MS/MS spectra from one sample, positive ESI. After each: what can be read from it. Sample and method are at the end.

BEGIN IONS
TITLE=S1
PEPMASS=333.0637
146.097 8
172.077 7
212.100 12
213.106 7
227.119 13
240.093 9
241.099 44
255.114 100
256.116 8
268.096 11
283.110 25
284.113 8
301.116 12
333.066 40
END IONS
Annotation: Composition C12H14N4NaO4S+; not identified further. Another ion of the same compound would help confirm this. Much of the strong signal is not assigned to this ion. Elutes at 4.4 min.

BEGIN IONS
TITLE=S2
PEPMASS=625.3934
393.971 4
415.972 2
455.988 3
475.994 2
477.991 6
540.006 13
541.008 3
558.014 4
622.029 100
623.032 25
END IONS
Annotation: Tentative composition C34H57O10+. The call may need more than this one scan. Much of the strong signal is not assigned to this ion. Elutes at 7.3 min.

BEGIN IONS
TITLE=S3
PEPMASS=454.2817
210.151 5
262.218 6 C17H28NO+
272.207 5
290.210 72
291.215 13
308.223 5 C18H30NO3+
436.275 15
452.274 7
454.281 100
END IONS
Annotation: Tentative composition C24H40NO7+. A better scan would help confirm this. Confidence 0.83. Elutes at 4.5 min.

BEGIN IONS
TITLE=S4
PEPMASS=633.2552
190.087 4 C11H12NO2+
205.098 7 C11H13N2O2+
255.114 9 C15H15N2O2+
286.131 6
299.139 100 C17H19N2O3+
300.144 26
301.119 9 C16H17N2O4+
317.111 4
327.133 11 C18H19N2O4+
427.150 14 C22H23N2O7+
428.154 4
429.162 13 C17H25N4O9+
430.170 4
633.254 53 C33H37N4O9+ (precursor)
END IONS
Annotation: Tentative composition C33H37N4O9+. Confidence 0.66. Elutes at 5.8 min.

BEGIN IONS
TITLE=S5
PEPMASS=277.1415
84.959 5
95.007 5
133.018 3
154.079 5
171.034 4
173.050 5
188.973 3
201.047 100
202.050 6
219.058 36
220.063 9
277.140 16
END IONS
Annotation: Composition C14H22NaO4+; not identified further. Another ion of the same compound would help confirm this. Much of the strong signal is not assigned to this ion. Elutes at 5.6 min.

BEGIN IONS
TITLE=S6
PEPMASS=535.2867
136.921 3
154.932 3
163.147 3
172.940 4
213.970 4
257.232 5
341.245 3
359.256 100 C21H36NaO3+
360.258 22
361.252 6
365.205 3
377.269 4
445.159 4
535.288 16 C27H44NaO9+ (precursor)
END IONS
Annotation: Ion C27H44NaO9+, likely [M+Na]+ of C27H44O9; structure open. A better scan would help confirm this. Confidence 0.89. Elutes at 5.3 min.
Ranked candidates for C27H44O9 [M+Na]+: Pregnanetriol 3a-O-b-glucuronide, CC(O)C1(O)CCC2C3CCC4CC(OC5OC(C(=O)O)C(O)C(O)C5O)CCC4(C)C3CCC21C 0.07 | CC(O)C1CCC2C3CC(O)C4CC(OC5OC(C(=O)O)C(O)C(O)C5O)CCC4(C)C3CCC12C 0.03 | something else 0.90

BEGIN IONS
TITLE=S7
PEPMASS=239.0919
91.055 20 C7H7+
105.068 10
119.088 9
133.064 8
147.045 15 C9H7O2+ loss of C3H8O3
147.081 24 C10H11O+ loss of C2H4O4
165.056 31
166.058 8
175.074 23
179.071 88 C10H11O3+ loss of C2H4O2
180.073 9
193.086 100 C11H13O3+ loss of CH2O2
194.087 15
221.081 7 C12H13O4+ loss of H2O
END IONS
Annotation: Ion C12H15O5+, likely [M+H]+ of C12H14O5; structure open. A better scan would help confirm this. Confidence 0.90. Elutes at 3.9 min.

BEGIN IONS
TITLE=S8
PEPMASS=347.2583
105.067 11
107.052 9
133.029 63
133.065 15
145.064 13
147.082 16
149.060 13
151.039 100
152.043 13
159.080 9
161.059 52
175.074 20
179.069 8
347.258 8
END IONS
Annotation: Tentative formulas, best first: C22H35O3+ 0.92. Assuming C22H35O3+: fragments: 161.059 C10H9O2+, 151.039 C8H7O3+, 149.060 C9H9O2+, 133.065 C9H9O+, 133.029 C8H5O2+. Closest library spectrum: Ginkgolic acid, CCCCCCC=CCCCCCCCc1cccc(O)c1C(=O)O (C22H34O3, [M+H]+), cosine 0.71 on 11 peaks; too weak to name it. Elutes at 7.5 min.

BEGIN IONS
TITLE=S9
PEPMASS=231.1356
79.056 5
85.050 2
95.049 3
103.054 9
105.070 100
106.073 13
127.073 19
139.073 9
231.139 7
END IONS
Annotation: Ion C11H15N6+, likely [M+H]+ of C11H14N6; structure open. Class: Benzene and substituted derivatives. Confidence 0.79. Elutes at 3.6 min.
Ranked candidates for C11H14N6 [M+H]+: 2-N-[(2-methylphenyl)methyl]-1,3,5-triazine-2,4,6-triamine, Cc1ccccc1CNc1nc(N)nc(N)n1 0.50 | 2-N-[(4-methylphenyl)methyl]-1,3,5-triazine-2,4,6-triamine, Cc1ccc(CNc2nc(N)nc(N)n2)cc1 0.04 | something else 0.46

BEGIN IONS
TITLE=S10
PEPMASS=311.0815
92.050 20 C6H6N+ from *c1ccc(N)cc1
108.045 39 C6H6NO+
127.050 5 C5H7N2O2+
141.054 4
154.061 11 C6H8N3O2+ from *Nc1cc(OC)nc(OC)n1
155.069 7
156.012 37 C6H6NO2S+ from *S(=O)(=O)c1ccc(N)cc1
156.077 100 C6H10N3O2+ from *Nc1cc(OC)nc(OC)n1
157.080 6
173.059 10
218.023 8 C6H8N3O4S+ from *S(=O)(=O)Nc1cc(OC)nc(OC)n1
230.080 5
245.104 11 C12H13N4O2+ loss of H2O2S
311.081 15 C12H15N4O4S+ (precursor)
END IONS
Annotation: Likely Sulfadimethoxine, COc1cc(NS(=O)(=O)c2ccc(N)cc2)nc(OC)n1 (C12H14N4O4S, [M+H]+). Confidence 0.79. Elutes at 4.4 min.
Ranked candidates for C12H14N4O4S [M+H]+: Sulfadimethoxine, COc1cc(NS(=O)(=O)c2ccc(N)cc2)nc(OC)n1 0.79 | sulphamoprine, COc1cc(OC)nc(NS(=O)(=O)c2ccc(N)cc2)n1 0.09 | Sulfadoxine, COc1ncnc(NS(=O)(=O)c2ccc(N)cc2)c1OC 0.05 | something else 0.07

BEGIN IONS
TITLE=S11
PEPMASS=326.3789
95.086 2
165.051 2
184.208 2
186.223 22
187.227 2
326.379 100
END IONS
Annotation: Tentatively Didecyl-dimethylammonium, CCCCCCCCCC[N+](C)(C)CCCCCCCCCC or a related isomer (C22H48N, [M]+). Elutes at 8.0 min.

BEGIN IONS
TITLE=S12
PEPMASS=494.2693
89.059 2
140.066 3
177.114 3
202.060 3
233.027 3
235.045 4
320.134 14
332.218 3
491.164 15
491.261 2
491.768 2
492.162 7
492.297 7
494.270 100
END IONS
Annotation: Precursor loses C6H10O5 to 332.218. Low-mass fragments fit 89.059 C4H9O2+. Often a marker: 89.059 (polyethylene glycol unit); isomers are possible. Formula: undetermined. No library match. Elutes at 4.4 min.

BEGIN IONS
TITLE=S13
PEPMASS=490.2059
86.098 6
112.075 27 C6H10NO+
141.070 7 C11H9+
164.109 7
169.064 28 C12H9O+
170.066 10
197.061 16 C13H9O2+
201.090 15
229.087 100 C14H13O3+
230.090 28
231.096 7
314.175 74 C19H24NO3+
315.182 9 C16H27O6+
488.296 19
END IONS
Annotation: Ion C25H32NO9+, likely [M+H]+ of C25H31NO9; structure open. Confidence 0.87. Elutes at 4.9 min.
Ranked candidates for C25H31NO9 [M+H]+: COc1cc(C=CC=CC=CC(=O)N2CCCCC2)ccc1OC1OC(C(=O)O)C(O)C(O)C1O (in silico) 0.15 | something else 0.85

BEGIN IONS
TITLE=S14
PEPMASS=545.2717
199.021 23 C6H8NaO6+
345.244 8 C22H33O3+
351.230 18 C22H32NaO2+
352.228 9
369.242 100 C22H34NaO3+
370.244 29
371.242 6
507.313 5
543.288 9
545.273 64 C28H42NaO9+ (precursor)
END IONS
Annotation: Ion C28H42NaO9+, likely [M+Na]+ of C28H42O9; structure open. Confidence 0.77. Elutes at 7.5 min.

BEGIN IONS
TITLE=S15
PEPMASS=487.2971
263.047 49 C13H12O4P+
264.050 8
319.110 73 C17H20O4P+
320.115 15
321.119 4
375.172 100 C21H28O4P+
376.177 30
377.173 4
431.233 11
432.238 4
485.321 2
END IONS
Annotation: [M+H]+ of C29H43O4P; best candidate, uncertain: CC(C)(C)c1cc2c(c(C(C)(C)C)c1)OP(=O)(O)Oc1c(cc(C(C)(C)C)cc1C(C)(C)C)C2. Confidence 0.52. Elutes at 8.3 min.
Ranked candidates for C29H43O4P [M+H]+: CC(C)(C)c1cc2c(c(C(C)(C)C)c1)OP(=O)(O)Oc1c(cc(C(C)(C)C)cc1C(C)(C)C)C2 0.52 | CC(C)(C)c1ccc2c(C(C)(C)C)c1Cc1c(C(C)(C)C)ccc(c1C(C)(C)C)OP(=O)(O)O2 0.04 | COP1(=O)Oc2c(cc(C(C)(C)C)cc2C(C)(C)C)-c2cc(C(C)(C)C)cc(C(C)(C)C)c2O1 0.04 | CC(C)(C)c1cc2c(c(C(C)(C)C)c1)Cc1c(cc(C(C)(C)C)cc1C(C)(C)C)OP(=O)(O)O2 0.04 | something else 0.36

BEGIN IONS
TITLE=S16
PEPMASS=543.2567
80.949 4
199.020 19
217.031 4
349.214 15 C22H30NaO2+
350.211 4
367.224 100 C22H32NaO3+
368.227 17
543.257 41 C28H40NaO9+ (precursor)
END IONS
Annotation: Tentatively CC(=O)C1(OC2OC(C(=O)O)C(O)C(O)C2O)CCC2C3CC(C)C4=CC(=O)CCC4(C)C3CCC21C or a related isomer (C28H40O9, [M+Na]+). Confidence 0.51. Elutes at 7.2 min.
Ranked candidates for C28H40O9 [M+Na]+: CC(=O)C1(OC2OC(C(=O)O)C(O)C(O)C2O)CCC2C3CC(C)C4=CC(=O)CCC4(C)C3CCC21C 0.41 | CC(=O)C1C(OC2OC(C(=O)O)C(O)C(O)C2O)CC2C3CC(C)C4=CC(=O)CCC4(C)C3CCC21C 0.14 | something else 0.45

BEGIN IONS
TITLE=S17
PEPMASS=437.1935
269.068 1
303.123 11 C17H19O5+
304.116 1
437.194 100 C24H30NaO6+ (precursor)
END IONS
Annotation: Ion C24H30NaO6+, likely [M+Na]+ of C24H30O6; structure open. A better scan would help confirm this. Confidence 0.91. Elutes at 6.3 min.
Ranked candidates for C24H30O6 [M+Na]+: Dimethyldibenzylidene sorbitol, Cc1ccc(C2OC3COC(c4ccc(C)c(C)c4)OC3C(C(O)CO)O2)cc1C 0.21 | CCc1ccc(C2OC3COC(c4ccc(CC)cc4)OC3C(C(O)CO)O2)cc1 0.05 | Cc1ccc(C2OC3COC(c4ccc(C)cc4C)OC3C(C(O)CO)O2)c(C)c1 0.04 | Cc1ccc(C2OCC(C3OC(c4ccc(C)c(C)c4)OC3C(O)CO)O2)cc1C 0.04 | something else 0.66

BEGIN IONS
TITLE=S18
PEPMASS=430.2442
95.086 4 C7H11+
99.044 5 C5H7O2+
102.092 7 C5H12NO+
115.039 11 C5H7O3+ from *C(=O)CCC(=O)OC
123.117 18 C9H15+
124.120 4
159.065 36 C7H11O4+ from *CCOC(=O)CCC(=O)OC
160.070 3
176.090 7
216.123 100 C10H18NO4+
217.127 14
218.120 3
242.142 4
430.243 9 C21H36NO8+ (precursor)
END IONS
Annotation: Likely COC(=O)CCC(=O)OCCN1C(C)(C)CC(OC(=O)CCC(=O)OC)CC1(C)C (C21H35NO8, [M+H]+). Class: Carboxylic acids and derivatives. Confidence 0.78. Elutes at 4.0 min.
Ranked candidates for C21H35NO8 [M+H]+: COC(=O)CCC(=O)OCCN1C(C)(C)CC(OC(=O)CCC(=O)OC)CC1(C)C 0.78 | something else 0.22

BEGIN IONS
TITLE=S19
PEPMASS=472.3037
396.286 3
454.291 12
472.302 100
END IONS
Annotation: Composition C26H43NNaO5+; not identified further. A better scan would help confirm this. Elutes at 5.9 min.

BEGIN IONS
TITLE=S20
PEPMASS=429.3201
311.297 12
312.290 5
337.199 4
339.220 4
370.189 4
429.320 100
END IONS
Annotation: Tentative composition C24H45O6+. A better scan would help confirm this. Elutes at 7.8 min.

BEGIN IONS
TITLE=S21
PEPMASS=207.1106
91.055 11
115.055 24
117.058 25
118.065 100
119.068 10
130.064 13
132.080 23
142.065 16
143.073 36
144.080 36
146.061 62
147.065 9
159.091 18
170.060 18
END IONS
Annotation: Composition C9H16N2NaO2+; not identified further. Another ion of the same compound would help confirm this. Much of the strong signal is not assigned to this ion. Elutes at 1.0 min.

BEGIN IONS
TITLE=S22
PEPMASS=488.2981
112.078 5
163.075 5 C10H11O2+
169.065 11 C12H9O+
175.034 3
201.093 4
229.086 24 C14H13O3+
230.089 6
314.173 8 C17H25NNaO3+
413.267 10 C24H38NaO4+ loss of C2H5NO2
470.289 13 C26H41NNaO5+ loss of H2O
471.286 8
488.297 100 C26H43NNaO6+ (precursor)
END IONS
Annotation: Tentatively glycocholic acid, CC(CCC(=O)NCC(=O)O)C1CCC2C3C(O)CC4CC(O)CCC4(C)C3CC(O)C12C or a related isomer (C26H43NO6, [M+Na]+). Confidence 0.59. Elutes at 5.3 min.
Ranked candidates for C26H43NO6 [M+Na]+: glycohyocholic acid, CC(CCC(=O)NCC(=O)O)C1CCC2C3C(O)C(O)C4CC(O)CCC4(C)C3CCC12C 0.08 | glycocholic acid, CC(CCC(=O)NCC(=O)O)C1CCC2C3C(O)CC4CC(O)CCC4(C)C3CC(O)C12C 0.08 | something else 0.84

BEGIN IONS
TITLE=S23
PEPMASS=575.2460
365.205 3
381.205 38 C22H30NaO4+
382.207 11
383.221 20
384.230 3
399.213 100 C22H32NaO5+
400.218 28
401.231 59 C22H34NaO5+
402.231 12
575.248 11 C28H40NaO11+ (precursor)
END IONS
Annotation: Ion C28H40NaO11+, likely [M+Na]+ of C28H40O11; structure open. Confidence 0.76. Elutes at 5.4 min.

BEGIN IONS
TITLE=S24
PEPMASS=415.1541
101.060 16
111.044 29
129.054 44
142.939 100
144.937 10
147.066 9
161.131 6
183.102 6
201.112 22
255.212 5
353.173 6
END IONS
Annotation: Low-mass fragments fit 147.066 C6H11O4+, 101.060 C5H9O2+. Formula: undetermined. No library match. Elutes at 5.1 min.

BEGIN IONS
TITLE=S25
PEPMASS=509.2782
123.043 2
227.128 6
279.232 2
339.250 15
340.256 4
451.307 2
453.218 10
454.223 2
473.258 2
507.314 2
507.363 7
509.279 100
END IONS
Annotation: Composition C29H43NaO4P+; not identified further. Another ion of the same compound would help confirm this. Elutes at 8.3 min.

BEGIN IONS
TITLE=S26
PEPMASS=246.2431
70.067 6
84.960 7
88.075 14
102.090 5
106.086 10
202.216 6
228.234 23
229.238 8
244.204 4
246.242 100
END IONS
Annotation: Composition C14H32NO2+; not identified further. A better scan would help confirm this. Elutes at 5.1 min.

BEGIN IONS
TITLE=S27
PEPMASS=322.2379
122.059 3 C7H8NO+
123.067 3
136.076 5 C8H10NO+
137.082 2
150.091 1
179.131 8 C11H17NO+•
180.136 2
192.138 3 C12H18NO+
193.140 1
262.219 7
290.212 50 C18H28NO2+ loss of CH4O
291.214 10
292.220 1
322.238 100 C19H32NO3+ (precursor)
END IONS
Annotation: Ion C19H32NO3+, likely [M+H]+ of C19H31NO3; structure open. A better scan would help confirm this. Confidence 0.92. Elutes at 5.3 min.

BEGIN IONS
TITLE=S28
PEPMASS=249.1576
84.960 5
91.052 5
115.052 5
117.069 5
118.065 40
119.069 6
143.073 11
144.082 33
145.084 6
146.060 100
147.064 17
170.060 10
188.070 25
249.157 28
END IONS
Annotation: Composition C12H22N2NaO2+; not identified further. Another ion of the same compound would help confirm this. Much of the strong signal is not assigned to this ion. Elutes at 1.6 min.

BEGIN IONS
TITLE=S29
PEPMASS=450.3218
133.102 29 C10H13+
147.116 23 C11H15+
158.081 45 C7H12NO3+ from *C(C)CCC(=O)NCC(=O)O
161.134 27
175.148 28 C13H19+
177.126 26
189.164 24 C14H21+
201.164 69 C15H21+
215.180 36 C16H23+
321.257 50 C24H33+
339.270 92 C24H35O+
340.273 23
414.300 100 C26H40NO3+ loss of 2 H2O
415.302 35
END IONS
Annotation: Likely Glycoursodeoxycholic acid, CC(CCC(=O)NCC(=O)O)C1CCC2C3C(O)CC4CC(O)CCC4(C)C3CCC12C (C26H43NO5, [M+H]+). Confidence 0.83. Elutes at 5.9 min.
Ranked candidates for C26H43NO5 [M+H]+: Glycoursodeoxycholic acid, CC(CCC(=O)NCC(=O)O)C1CCC2C3C(O)CC4CC(O)CCC4(C)C3CCC12C 0.83 | glycodeoxycholic acid, CC(CCC(=O)NCC(=O)O)C1CCC2C3CCC4CC(O)CCC4(C)C3CC(O)C12C 0.03 | something else 0.14

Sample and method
Species: Homo sapiens
Mass spectrometer: maXis
Preparation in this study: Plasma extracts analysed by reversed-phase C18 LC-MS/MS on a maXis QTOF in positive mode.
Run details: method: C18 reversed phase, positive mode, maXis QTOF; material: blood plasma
Data set: ONR - Human-Plasma - QTOF
